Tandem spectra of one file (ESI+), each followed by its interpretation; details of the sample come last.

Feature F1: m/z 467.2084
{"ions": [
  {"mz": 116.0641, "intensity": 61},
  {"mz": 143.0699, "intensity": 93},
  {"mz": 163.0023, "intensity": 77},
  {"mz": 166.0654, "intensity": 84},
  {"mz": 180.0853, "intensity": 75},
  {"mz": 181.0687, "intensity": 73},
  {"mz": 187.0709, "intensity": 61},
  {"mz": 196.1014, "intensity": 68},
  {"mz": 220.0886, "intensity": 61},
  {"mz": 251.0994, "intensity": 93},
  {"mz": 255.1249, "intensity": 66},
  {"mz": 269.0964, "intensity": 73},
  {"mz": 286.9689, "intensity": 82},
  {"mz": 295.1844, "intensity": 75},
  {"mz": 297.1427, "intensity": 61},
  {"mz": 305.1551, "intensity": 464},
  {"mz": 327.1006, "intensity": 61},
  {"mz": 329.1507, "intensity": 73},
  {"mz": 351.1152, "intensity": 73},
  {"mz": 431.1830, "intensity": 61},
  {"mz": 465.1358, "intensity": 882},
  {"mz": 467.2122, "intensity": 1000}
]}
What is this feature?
Best ion formula, uncertain: C18H36NaO12+. A better scan would help confirm this. Retention 2.1 min.

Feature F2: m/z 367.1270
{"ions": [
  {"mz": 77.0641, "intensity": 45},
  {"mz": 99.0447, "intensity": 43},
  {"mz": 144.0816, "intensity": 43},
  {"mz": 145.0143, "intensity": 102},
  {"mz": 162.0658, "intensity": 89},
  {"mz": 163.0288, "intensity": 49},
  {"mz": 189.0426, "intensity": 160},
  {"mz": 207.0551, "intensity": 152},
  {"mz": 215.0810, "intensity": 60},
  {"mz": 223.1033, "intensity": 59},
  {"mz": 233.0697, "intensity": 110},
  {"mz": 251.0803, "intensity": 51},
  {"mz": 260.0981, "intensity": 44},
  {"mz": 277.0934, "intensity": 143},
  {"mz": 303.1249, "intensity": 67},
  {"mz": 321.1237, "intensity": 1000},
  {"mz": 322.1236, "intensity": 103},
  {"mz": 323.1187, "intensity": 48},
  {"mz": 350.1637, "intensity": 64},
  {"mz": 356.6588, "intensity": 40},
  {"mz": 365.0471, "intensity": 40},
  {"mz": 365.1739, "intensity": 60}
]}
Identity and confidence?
Best ion formula, uncertain: C18H18F3N2O3+. A better scan would help confirm this. Retention 2.1 min.

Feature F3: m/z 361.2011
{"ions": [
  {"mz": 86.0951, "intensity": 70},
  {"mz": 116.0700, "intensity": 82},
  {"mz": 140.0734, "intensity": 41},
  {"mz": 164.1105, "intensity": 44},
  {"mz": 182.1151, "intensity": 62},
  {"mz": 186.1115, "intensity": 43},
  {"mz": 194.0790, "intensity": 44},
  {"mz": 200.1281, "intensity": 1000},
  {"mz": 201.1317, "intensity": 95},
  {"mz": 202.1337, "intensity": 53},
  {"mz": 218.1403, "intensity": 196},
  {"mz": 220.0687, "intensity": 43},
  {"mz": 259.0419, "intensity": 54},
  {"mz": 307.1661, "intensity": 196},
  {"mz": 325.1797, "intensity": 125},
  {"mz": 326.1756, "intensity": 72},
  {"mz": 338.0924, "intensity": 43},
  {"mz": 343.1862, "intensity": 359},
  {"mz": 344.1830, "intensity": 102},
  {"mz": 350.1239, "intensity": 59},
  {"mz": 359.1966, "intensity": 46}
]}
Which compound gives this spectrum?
Best ion formula, uncertain: C21H29O5+. Some main peaks are unassigned, so the spectrum may be mixed. Retention 2.1 min.

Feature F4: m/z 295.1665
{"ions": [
  {"mz": 86.0965, "intensity": 294, "ann": "C5H12N+"},
  {"mz": 119.0494, "intensity": 100, "ann": "C8H7O+"},
  {"mz": 119.0763, "intensity": 74},
  {"mz": 120.0791, "intensity": 74},
  {"mz": 121.0652, "intensity": 56, "ann": "C8H9O+"},
  {"mz": 136.0752, "intensity": 1000, "ann": "C8H10NO+"},
  {"mz": 137.0780, "intensity": 137},
  {"mz": 139.0534, "intensity": 54},
  {"mz": 139.0866, "intensity": 63, "ann": "C7H11N2O+"},
  {"mz": 149.1036, "intensity": 82},
  {"mz": 182.0786, "intensity": 88},
  {"mz": 191.1171, "intensity": 144},
  {"mz": 234.0786, "intensity": 65},
  {"mz": 237.1634, "intensity": 61},
  {"mz": 254.1461, "intensity": 58},
  {"mz": 261.1046, "intensity": 67},
  {"mz": 261.1588, "intensity": 56},
  {"mz": 262.1383, "intensity": 65},
  {"mz": 277.1567, "intensity": 75, "ann": "C15H21N2O3+ loss of H2O"},
  {"mz": 278.1449, "intensity": 117},
  {"mz": 287.1324, "intensity": 72},
  {"mz": 295.1707, "intensity": 322}
]}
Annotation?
Likely formula C15H22N2O4 ([M+H]+, ion C15H23N2O4+). Class: Carboxylic acids and derivatives. Retention 2.1 min.
Candidates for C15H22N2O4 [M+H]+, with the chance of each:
- 5% H-Tyr-Leu-OH, CC(C)CC(NC(=O)C(N)Cc1ccc(O)cc1)C(=O)O
- 4% H-Leu-Tyr-OH, CC(C)CC(N)C(=O)NC(Cc1ccc(O)cc1)C(=O)O
- 3% H-Tyr-Ile-OH, CCC(C)C(NC(=O)C(N)Cc1ccc(O)cc1)C(=O)O
- 88% something else

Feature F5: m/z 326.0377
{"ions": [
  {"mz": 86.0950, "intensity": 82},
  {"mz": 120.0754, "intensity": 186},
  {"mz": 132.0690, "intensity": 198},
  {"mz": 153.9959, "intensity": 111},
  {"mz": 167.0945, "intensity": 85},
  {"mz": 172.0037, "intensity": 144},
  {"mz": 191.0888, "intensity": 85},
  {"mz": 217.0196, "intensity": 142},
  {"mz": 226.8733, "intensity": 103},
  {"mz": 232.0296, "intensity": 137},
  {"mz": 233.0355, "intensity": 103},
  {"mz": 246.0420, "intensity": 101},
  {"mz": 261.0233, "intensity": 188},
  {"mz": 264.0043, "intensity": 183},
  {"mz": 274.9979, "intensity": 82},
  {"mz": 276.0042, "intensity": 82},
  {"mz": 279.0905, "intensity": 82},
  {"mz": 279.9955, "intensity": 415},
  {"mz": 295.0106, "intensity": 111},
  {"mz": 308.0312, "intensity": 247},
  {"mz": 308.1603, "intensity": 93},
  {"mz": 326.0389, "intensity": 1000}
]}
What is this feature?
Best ion formula, uncertain: C11H12N5O3S2+. Retention 2.1 min.

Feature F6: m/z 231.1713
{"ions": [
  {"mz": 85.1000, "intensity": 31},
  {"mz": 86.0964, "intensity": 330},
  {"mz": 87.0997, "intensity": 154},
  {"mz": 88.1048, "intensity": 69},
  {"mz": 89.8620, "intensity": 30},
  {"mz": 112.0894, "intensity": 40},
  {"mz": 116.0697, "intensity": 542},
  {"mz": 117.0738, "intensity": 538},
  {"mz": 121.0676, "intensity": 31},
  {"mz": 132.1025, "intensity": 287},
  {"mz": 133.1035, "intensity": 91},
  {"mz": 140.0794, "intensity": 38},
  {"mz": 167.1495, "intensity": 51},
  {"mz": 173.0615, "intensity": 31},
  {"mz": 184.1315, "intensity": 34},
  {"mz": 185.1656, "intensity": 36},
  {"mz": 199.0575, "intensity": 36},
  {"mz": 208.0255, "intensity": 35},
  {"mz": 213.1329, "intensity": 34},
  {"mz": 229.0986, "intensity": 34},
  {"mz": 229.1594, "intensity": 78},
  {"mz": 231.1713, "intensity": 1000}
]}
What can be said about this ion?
Ion formula C11H23N2O3+; adduct and structure open. A better scan would help confirm this. Retention 2.0 min.

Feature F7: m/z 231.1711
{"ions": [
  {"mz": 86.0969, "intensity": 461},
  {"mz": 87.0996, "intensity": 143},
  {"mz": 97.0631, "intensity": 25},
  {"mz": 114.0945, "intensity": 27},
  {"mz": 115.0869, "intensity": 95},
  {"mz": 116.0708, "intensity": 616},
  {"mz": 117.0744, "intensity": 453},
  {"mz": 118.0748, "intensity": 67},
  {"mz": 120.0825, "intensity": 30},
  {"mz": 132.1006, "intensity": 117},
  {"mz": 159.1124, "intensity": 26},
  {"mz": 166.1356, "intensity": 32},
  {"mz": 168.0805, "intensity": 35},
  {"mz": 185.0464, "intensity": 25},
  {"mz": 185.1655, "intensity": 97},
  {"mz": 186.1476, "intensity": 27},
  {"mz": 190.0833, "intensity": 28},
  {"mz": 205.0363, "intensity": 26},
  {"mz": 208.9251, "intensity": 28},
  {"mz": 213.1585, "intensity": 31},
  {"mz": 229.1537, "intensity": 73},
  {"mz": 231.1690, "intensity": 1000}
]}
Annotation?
Neutral losses: CH2O2 to 185.1655. Small ions: 116.0708 C5H10NO2+, 115.0869 C5H11N2O+, 86.0969 C5H12N+. Possible markers: 86.0969 (leucine or isoleucine immonium). Retention 2.0 min.

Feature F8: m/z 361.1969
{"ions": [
  {"mz": 137.0673, "intensity": 88},
  {"mz": 164.1039, "intensity": 116},
  {"mz": 182.1171, "intensity": 110},
  {"mz": 196.1401, "intensity": 88},
  {"mz": 199.1746, "intensity": 102},
  {"mz": 200.1290, "intensity": 961, "ann": "C10H18NO3+"},
  {"mz": 201.1355, "intensity": 94},
  {"mz": 213.0798, "intensity": 130, "ann": "C13H11NO2+•"},
  {"mz": 218.1382, "intensity": 323, "ann": "C10H20NO4+"},
  {"mz": 220.1430, "intensity": 86},
  {"mz": 251.0387, "intensity": 91},
  {"mz": 278.0972, "intensity": 99},
  {"mz": 299.0903, "intensity": 110},
  {"mz": 307.1712, "intensity": 105},
  {"mz": 309.1799, "intensity": 157},
  {"mz": 310.1969, "intensity": 86},
  {"mz": 325.1698, "intensity": 392},
  {"mz": 326.1849, "intensity": 116, "ann": "C16H26N2O5+•"},
  {"mz": 331.0830, "intensity": 83},
  {"mz": 343.1533, "intensity": 116},
  {"mz": 343.1874, "intensity": 384, "ann": "C16H27N2O6+ loss of H2O"},
  {"mz": 361.1961, "intensity": 1000, "ann": "C16H29N2O7+ precursor"}
]}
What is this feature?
Best ion formula, uncertain: C16H29N2O7+. A better scan would help confirm this. Retention 2.0 min.

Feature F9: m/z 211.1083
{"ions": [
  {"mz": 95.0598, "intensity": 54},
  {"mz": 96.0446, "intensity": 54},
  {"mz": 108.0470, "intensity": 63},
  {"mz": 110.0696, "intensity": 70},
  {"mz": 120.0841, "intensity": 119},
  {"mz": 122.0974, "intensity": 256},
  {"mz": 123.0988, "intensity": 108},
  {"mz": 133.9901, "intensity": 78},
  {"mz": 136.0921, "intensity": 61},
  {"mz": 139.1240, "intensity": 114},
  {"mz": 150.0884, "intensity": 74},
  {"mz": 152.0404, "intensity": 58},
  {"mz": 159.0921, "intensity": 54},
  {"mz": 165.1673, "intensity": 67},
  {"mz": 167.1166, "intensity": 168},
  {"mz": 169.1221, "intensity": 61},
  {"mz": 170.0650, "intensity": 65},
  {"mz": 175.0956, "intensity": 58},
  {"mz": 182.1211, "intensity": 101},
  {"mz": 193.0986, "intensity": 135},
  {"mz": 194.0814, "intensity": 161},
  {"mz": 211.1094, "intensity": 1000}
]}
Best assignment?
Likely formula C10H14N2O3 ([M+H]+, ion C10H15N2O3+). Retention 2.0 min.

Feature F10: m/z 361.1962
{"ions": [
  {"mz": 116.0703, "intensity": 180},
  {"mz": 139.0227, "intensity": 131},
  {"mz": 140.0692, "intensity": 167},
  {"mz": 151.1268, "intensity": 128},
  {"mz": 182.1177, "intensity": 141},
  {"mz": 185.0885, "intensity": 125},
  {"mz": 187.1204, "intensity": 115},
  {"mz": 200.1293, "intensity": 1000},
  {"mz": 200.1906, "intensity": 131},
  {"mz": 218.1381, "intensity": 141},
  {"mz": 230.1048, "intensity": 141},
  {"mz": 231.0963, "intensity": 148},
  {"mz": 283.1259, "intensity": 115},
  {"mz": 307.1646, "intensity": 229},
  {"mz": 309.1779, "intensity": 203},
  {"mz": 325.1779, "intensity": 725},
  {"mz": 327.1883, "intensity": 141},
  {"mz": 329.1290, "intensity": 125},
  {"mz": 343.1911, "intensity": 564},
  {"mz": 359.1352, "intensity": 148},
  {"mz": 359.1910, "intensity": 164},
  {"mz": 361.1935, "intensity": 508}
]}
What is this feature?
Neutral losses: 3 H2O to 307.1646. Small ions: 116.0703 C5H10NO2+. Retention 1.9 min.

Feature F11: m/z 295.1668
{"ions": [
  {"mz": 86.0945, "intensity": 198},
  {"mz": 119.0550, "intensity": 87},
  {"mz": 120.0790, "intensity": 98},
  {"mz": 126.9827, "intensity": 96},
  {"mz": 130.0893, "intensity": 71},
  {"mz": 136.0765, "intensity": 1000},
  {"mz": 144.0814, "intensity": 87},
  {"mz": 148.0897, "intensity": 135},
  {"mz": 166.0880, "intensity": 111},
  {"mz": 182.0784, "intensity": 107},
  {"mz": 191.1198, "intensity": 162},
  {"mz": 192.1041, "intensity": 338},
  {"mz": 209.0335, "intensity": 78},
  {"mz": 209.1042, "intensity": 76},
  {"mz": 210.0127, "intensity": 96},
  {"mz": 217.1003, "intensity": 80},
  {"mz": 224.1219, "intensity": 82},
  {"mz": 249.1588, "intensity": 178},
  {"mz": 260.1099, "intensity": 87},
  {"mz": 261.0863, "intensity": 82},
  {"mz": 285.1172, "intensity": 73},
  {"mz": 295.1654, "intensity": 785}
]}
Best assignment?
Ion formula C15H23N2O4+; adduct and structure open. A better scan would help confirm this. Retention 2.1 min.

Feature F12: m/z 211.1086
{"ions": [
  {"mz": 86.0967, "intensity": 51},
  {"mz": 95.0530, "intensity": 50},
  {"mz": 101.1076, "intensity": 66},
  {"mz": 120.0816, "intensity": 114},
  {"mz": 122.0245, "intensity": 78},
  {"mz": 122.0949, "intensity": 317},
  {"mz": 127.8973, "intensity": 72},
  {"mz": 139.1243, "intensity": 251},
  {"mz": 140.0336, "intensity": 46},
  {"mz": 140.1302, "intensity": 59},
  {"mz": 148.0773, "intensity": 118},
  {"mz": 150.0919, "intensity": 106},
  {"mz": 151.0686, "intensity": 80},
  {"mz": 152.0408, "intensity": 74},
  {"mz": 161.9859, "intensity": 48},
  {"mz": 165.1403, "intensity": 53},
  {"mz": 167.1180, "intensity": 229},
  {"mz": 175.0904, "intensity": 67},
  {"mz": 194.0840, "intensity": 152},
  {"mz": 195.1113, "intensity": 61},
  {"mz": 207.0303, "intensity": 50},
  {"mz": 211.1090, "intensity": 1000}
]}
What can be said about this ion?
Ion formula C10H15N2O3+; adduct and structure open. A better scan would help confirm this. Retention 2.0 min.

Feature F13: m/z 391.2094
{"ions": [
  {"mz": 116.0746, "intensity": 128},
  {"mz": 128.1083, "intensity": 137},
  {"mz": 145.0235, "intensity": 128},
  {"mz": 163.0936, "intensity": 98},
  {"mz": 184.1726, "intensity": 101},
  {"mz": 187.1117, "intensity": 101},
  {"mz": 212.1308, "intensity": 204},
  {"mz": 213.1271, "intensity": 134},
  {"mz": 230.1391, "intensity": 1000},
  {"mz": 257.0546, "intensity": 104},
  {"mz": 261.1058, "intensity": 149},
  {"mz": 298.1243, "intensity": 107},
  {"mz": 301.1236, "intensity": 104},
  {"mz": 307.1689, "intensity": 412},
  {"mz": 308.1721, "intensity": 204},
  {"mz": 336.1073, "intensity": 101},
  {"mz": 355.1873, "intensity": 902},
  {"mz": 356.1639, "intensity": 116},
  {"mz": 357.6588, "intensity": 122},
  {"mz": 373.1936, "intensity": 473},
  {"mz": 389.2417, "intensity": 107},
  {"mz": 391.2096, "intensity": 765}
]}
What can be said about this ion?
Best ion formula, uncertain: C20H32NaO6+. Retention 2.0 min.

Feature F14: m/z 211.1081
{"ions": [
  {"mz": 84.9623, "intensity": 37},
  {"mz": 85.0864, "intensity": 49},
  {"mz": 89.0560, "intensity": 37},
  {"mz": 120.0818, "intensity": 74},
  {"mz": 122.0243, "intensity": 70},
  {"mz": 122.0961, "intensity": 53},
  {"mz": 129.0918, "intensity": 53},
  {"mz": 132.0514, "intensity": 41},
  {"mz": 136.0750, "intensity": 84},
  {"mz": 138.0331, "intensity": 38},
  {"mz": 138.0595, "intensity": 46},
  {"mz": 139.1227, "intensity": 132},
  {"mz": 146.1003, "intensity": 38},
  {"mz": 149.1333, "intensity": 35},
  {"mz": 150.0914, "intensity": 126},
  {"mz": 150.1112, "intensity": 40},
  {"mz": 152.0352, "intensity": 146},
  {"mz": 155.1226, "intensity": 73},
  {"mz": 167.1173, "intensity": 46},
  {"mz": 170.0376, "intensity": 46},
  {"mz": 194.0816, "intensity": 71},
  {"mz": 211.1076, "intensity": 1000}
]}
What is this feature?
Best ion formula, uncertain: C10H15N2O3+. Retention 2.1 min.

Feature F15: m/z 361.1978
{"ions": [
  {"mz": 86.0966, "intensity": 134, "ann": "C5H12N+"},
  {"mz": 116.0685, "intensity": 91},
  {"mz": 164.1103, "intensity": 71},
  {"mz": 182.1183, "intensity": 87, "ann": "C10H16NO2+"},
  {"mz": 186.1707, "intensity": 53},
  {"mz": 199.1802, "intensity": 104, "ann": "C11H23N2O+"},
  {"mz": 200.1289, "intensity": 1000, "ann": "C10H18NO3+"},
  {"mz": 201.1326, "intensity": 66},
  {"mz": 218.1389, "intensity": 270, "ann": "C10H20NO4+"},
  {"mz": 219.1384, "intensity": 61, "ann": "C14H19O2+"},
  {"mz": 227.1757, "intensity": 200, "ann": "C12H23N2O2+"},
  {"mz": 307.1690, "intensity": 101},
  {"mz": 308.1681, "intensity": 42},
  {"mz": 325.1728, "intensity": 301},
  {"mz": 339.7155, "intensity": 41},
  {"mz": 343.1883, "intensity": 513, "ann": "C16H27N2O6+ loss of H2O"},
  {"mz": 344.1890, "intensity": 122},
  {"mz": 361.1953, "intensity": 466, "ann": "C16H29N2O7+ precursor"}
]}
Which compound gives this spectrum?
Likely formula C16H28N2O7 ([M+H]+, ion C16H29N2O7+). Retention 2.1 min.

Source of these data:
Species: Homo sapiens
MS platform: maXis impact HD
Study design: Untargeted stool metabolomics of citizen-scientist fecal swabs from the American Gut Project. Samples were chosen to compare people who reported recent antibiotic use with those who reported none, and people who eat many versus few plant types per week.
Method: reverse-phase C18 LC-MS, maXis Impact HD qTOF
Material: stool (fecal swab)
Extract: 90% ethanol-water
Dataset: American Gut Phase 1 - Metabolomics
Keywords: human, stool, fecal, metabolome
